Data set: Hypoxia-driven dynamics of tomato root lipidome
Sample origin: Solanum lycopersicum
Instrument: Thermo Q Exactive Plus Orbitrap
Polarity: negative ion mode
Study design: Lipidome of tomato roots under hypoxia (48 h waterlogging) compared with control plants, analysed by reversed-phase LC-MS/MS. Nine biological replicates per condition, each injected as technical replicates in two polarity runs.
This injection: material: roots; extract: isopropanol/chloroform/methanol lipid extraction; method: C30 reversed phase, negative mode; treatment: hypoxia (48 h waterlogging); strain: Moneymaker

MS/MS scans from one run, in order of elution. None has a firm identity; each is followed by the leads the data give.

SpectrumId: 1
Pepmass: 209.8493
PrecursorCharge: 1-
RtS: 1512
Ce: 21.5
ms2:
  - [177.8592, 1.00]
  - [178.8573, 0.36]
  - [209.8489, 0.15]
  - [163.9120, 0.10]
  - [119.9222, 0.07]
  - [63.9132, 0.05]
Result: Reads as inorganic or metal-containing ion. This scan alone may not settle the call. Estimated probability 0.78.

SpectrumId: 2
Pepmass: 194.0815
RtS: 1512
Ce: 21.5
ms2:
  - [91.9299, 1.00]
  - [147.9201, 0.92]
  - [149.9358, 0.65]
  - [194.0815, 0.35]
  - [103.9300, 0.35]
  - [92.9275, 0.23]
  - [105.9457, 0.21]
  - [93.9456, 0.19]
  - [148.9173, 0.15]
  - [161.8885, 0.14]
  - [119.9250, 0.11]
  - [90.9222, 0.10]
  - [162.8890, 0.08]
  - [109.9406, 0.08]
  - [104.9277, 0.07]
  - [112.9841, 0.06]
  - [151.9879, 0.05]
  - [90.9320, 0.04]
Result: Reads as inorganic or metal-containing ion. Estimated probability 0.80. The spectrum may be mixed.

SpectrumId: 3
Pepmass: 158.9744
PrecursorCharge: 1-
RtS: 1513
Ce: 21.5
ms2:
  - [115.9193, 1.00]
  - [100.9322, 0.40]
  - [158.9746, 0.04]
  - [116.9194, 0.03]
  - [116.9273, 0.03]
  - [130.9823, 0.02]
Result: Reads as inorganic or metal-containing ion. Estimated probability 0.80.

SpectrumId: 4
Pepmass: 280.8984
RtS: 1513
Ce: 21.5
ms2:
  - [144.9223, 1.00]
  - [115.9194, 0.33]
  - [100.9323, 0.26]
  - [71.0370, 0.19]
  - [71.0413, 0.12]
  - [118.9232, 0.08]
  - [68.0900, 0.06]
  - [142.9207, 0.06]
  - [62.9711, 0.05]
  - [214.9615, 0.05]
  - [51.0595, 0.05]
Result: Reads as inorganic or metal-containing ion. Estimated probability 0.80.

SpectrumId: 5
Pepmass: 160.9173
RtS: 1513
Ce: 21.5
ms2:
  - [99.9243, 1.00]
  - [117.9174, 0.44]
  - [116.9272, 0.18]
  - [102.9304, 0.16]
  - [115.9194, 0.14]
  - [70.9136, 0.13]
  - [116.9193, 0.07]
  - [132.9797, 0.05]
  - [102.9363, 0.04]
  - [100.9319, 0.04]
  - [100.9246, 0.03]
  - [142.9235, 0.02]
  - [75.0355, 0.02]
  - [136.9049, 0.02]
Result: Reads as inorganic or metal-containing ion. Estimated probability 0.80. The spectrum may be mixed.

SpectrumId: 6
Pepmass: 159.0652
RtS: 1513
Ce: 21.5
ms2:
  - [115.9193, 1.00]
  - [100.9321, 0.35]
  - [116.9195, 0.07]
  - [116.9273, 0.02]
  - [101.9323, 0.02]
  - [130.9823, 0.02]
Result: Reads as inorganic or metal-containing ion. Estimated probability 0.80. The spectrum may be mixed.

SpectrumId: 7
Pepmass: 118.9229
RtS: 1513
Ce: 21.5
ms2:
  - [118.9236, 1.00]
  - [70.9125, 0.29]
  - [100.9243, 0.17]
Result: Reads as inorganic or metal-containing ion. This scan alone may not settle the call. Estimated probability 0.78. The spectrum may be mixed.

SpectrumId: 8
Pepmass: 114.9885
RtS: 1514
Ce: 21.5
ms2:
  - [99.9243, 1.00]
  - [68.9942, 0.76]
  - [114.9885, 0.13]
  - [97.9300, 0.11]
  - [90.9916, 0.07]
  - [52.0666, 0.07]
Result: Reads as inorganic or metal-containing ion. This scan alone may not settle the call. Estimated probability 0.78. The spectrum may be mixed.
